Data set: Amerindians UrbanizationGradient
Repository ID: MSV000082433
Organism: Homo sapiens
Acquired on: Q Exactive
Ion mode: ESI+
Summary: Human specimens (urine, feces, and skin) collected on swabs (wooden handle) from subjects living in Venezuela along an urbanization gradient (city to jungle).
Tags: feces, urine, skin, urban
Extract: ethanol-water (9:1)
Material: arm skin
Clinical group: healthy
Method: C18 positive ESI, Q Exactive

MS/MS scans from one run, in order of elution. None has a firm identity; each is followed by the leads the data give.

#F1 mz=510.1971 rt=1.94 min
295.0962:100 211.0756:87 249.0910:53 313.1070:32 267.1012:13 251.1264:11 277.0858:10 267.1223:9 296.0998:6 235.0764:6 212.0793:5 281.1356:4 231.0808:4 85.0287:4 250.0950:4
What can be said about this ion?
Ion C24H32NO11+, likely [M+NH4]+ of C24H28O11; structure open.
Peak formulas, by exact mass: 211.0756 C14H11O2+ | 231.0808 C17H11O+ | 235.0764 C16H11O2+ | 249.0910 C17H13O2+ | 267.1012 C17H15O3+ | 267.1223 C14H19O5+ | 277.0858 C18H13O3+ | 313.1070 C18H17O5+

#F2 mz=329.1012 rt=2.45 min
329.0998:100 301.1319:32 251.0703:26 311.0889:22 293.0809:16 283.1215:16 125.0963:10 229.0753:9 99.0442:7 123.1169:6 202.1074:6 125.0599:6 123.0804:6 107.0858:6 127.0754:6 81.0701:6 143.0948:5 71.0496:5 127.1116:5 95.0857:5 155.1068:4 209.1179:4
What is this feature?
Neutral losses: 2 H2O to 293.0809. Low-mass fragments fit 155.1068 C9H15O2+, 127.0754 C7H11O2+, 125.0599 C7H9O2+, 123.1169 C9H15+, 107.0858 C8H11+, 99.0442 C5H7O2+, 95.0857 C7H11+, 81.0701 C6H9+, 71.0496 C4H7O+.

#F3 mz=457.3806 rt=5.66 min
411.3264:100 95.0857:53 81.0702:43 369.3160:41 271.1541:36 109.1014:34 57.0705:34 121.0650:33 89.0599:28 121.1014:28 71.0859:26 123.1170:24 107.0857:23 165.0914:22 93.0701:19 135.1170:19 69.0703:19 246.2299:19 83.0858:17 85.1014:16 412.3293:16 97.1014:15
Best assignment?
Low-mass fragments fit 135.1170 C10H15+, 123.1170 C9H15+, 121.0650 C8H9O+, 109.1014 C8H13+, 107.0857 C8H11+, 97.1014 C7H13+, 95.0857 C7H11+, 93.0701 C7H9+, 89.0599 C4H9O2+, 85.1014 C6H13+, 83.0858 C6H11+, 81.0702 C6H9+, 71.0859 C5H11+, 69.0703 C5H9+, 57.0705 C4H9+. Commonly read as 89.0599 (polyethylene glycol unit), though other structures fit.

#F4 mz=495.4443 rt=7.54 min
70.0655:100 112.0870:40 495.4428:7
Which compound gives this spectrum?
Low-mass fragments fit 112.0870 C5H10N3+, 70.0655 C4H8N+. Commonly read as 70.0655 (proline immonium), though other structures fit.
